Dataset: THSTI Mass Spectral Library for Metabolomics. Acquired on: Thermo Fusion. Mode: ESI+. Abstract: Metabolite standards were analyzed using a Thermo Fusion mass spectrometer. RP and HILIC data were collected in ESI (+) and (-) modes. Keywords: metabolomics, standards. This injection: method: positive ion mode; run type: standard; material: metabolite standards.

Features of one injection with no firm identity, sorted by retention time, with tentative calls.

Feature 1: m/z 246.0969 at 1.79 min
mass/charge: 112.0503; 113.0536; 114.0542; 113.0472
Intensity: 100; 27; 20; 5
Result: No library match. No formula scored well. Losses from the precursor: C5H8O4 to 114.0542. Small ions: 112.0503 C4H6N3O+.

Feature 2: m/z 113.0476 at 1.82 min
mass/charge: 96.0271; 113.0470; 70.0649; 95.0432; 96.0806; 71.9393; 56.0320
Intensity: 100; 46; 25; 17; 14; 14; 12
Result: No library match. No formula scored well.

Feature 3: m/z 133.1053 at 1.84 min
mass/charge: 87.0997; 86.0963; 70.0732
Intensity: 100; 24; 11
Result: Composition C6H14NO2+; not identified further. The selected precursor is its M+1 isotope peak.

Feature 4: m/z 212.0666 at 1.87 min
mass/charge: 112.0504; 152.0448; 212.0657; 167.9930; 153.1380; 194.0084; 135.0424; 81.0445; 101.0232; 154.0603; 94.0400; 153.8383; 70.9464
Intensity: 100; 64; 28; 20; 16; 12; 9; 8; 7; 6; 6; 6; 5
annotation: C4H6N3O+ (C4H4O3 lost); C6H6N3O2+ (C2H4O2 lost); C8H10N3O4+ (precursor); -; -; -; -; C4H5N2+ (C4H5NO4 lost); C4H5O3+ (C4H5N3O lost); C6H8N3O2+ (C2H2O2 lost); C4H4N3+ (C4H6O4 lost); -; -
Result: Ion C8H10N3O4+, likely [M+H]+ of C8H9N3O4; structure open.
Chance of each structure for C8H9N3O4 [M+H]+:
  Nc1ccn(C2=COC(CO)O2)c(=O)n1, p=0.06
  CC(=O)OCC(=O)Nc1ccnc(=O)[nH]1 (in silico), p=0.04
  other, p=0.90

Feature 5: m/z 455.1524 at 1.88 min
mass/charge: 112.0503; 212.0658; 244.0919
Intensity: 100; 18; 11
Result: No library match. Ranked ion formulas (unconfirmed): C17H23N6O9+ (score 0.37, explains 85%). Small ions: 112.0503 C4H6N3O+.

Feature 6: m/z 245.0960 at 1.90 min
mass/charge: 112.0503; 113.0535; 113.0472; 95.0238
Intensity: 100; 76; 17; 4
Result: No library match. No formula scored well. Losses from the precursor: C5H8O4 to 113.0535.

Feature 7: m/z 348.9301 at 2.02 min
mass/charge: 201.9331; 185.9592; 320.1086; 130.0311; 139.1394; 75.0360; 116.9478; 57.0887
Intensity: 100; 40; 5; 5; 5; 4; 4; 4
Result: Likely inorganic or metal-containing ion.

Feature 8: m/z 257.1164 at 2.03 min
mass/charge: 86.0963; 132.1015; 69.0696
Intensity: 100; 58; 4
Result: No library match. Ranked ion formulas (unconfirmed): C8H21N2O5S+ (score 0.70, explains 76%). The first would be C8H20N2O5S as [M+H]+. If C8H21N2O5S+: fragment formulas: 132.1015 C6H14NO2+, 86.0963 C5H12N+, 69.0696 C5H9+.

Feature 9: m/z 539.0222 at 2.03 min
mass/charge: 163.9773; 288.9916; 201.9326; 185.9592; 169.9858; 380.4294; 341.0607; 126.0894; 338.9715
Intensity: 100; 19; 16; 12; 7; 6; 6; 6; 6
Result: Likely inorganic or metal-containing ion.

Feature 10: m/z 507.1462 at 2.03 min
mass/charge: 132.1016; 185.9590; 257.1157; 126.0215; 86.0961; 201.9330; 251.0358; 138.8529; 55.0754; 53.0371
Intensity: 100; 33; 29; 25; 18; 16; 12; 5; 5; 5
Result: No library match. No formula scored well. Small ions: 132.1016 C6H14NO2+, 86.0961 C5H12N+. Possible markers: 86.0961 (leucine or isoleucine immonium).

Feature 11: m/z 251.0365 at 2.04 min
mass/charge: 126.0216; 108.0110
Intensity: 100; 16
annotation: C2H8NO3S+ (C2H7NO3S lost); C2H6NO2S+ (C2H9NO4S lost)
Result: Tentative composition C4H15N2O6S2+. A better scan would help confirm this.

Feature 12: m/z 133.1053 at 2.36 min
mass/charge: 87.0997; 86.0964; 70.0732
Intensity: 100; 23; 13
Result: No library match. No formula scored well. Losses from the precursor: CH2O2 to 87.0997.

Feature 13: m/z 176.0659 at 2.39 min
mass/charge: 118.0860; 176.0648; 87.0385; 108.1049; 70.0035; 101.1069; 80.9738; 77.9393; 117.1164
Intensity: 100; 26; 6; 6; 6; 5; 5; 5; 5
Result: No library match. No formula scored well.

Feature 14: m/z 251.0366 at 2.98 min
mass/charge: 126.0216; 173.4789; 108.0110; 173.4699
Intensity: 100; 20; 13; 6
annotation: C2H8NO3S+ (C2H7NO3S lost); -; C2H6NO2S+ (C2H9NO4S lost); -
Result: Composition C4H15N2O6S2+; not identified further.

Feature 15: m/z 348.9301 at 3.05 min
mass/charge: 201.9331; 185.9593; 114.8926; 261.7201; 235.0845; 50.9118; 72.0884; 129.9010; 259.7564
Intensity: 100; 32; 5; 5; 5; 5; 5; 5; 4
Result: Likely inorganic or metal-containing ion.

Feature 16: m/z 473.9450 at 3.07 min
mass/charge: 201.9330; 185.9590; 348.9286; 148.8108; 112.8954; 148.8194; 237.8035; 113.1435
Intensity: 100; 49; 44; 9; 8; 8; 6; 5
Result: Likely inorganic or metal-containing ion.

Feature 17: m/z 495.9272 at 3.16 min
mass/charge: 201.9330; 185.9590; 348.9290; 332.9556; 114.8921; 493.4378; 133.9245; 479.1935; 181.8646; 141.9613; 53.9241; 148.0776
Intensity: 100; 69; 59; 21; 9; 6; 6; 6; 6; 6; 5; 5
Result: Likely inorganic or metal-containing ion.

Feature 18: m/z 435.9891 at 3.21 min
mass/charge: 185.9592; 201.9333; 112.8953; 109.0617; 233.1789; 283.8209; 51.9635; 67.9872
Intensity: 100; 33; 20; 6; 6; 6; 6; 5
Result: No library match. Ranked ion formulas (unconfirmed): C18H11ClNO8S+ (score 0.15, explains 49%).

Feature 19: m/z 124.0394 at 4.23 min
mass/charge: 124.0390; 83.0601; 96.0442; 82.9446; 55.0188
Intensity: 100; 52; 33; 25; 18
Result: Ion C6H6NO2+, likely [M+H]+ of C6H5NO2; structure open.

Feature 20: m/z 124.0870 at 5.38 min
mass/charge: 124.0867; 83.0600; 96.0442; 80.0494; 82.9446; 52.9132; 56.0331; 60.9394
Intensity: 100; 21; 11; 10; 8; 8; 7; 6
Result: Tentative composition C6H10N3+.

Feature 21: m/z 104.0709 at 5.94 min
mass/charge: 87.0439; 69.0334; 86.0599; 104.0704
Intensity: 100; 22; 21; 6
annotation: C4H7O2+ (NH3 lost); C4H5O+ (H2O + NH3 lost); C4H8NO+ (H2O lost); C4H10NO2+ (precursor)
Result: Likely gamma-Aminobutyric acid, NCCCC(=O)O (C4H9NO2, [M+H]+).
Chance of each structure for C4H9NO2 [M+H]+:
  gamma-Aminobutyric acid, NCCCC(=O)O, p=0.75
  other, p=0.25

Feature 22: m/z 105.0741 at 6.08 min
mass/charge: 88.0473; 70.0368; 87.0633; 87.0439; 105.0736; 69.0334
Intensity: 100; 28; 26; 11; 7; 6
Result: Tentative composition C4H10NO2+. The selected precursor is its M+1 isotope peak.

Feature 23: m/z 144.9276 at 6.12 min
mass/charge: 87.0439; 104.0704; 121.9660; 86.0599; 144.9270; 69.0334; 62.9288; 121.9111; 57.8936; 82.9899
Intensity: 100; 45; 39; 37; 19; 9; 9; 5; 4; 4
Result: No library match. No formula scored well.

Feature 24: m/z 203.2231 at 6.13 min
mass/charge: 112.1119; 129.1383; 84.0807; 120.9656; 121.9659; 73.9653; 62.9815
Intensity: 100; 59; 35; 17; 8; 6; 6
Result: Tentative composition C10H27N4+. This spectrum alone may not be enough to confirm it. Some main peaks are unassigned, so the spectrum may be mixed.

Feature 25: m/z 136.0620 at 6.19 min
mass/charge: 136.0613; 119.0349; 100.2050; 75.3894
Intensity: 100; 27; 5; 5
annotation: C5H6N5+ (precursor); C5H3N4+ (NH3 lost); -; -
Result: Composition C5H6N5+; not identified further. A better scan would help confirm this.

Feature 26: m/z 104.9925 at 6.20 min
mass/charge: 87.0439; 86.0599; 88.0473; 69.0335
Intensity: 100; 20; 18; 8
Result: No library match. No formula scored well.

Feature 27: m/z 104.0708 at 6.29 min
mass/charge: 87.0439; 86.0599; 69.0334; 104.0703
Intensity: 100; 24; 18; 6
annotation: C4H7O2+ (NH3 lost); C4H8NO+ (H2O lost); C4H5O+ (H2O + NH3 lost); C4H10NO2+ (precursor)
Result: Likely gamma-Aminobutyric acid, NCCCC(=O)O (C4H9NO2, [M+H]+).
Chance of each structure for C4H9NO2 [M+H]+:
  gamma-Aminobutyric acid, NCCCC(=O)O, p=0.75
  other, p=0.25

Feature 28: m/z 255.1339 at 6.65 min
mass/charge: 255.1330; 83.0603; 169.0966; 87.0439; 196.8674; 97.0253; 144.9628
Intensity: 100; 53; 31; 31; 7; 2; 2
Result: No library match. No formula scored well. Small ions: 87.0439 C4H7O2+, 83.0603 C4H7N2+.

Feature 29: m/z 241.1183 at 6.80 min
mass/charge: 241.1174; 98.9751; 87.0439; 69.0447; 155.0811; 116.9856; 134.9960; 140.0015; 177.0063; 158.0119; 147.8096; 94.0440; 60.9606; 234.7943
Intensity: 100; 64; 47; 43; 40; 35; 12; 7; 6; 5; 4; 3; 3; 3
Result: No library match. No formula scored well. Small ions: 87.0439 C4H7O2+, 69.0447 C3H5N2+.
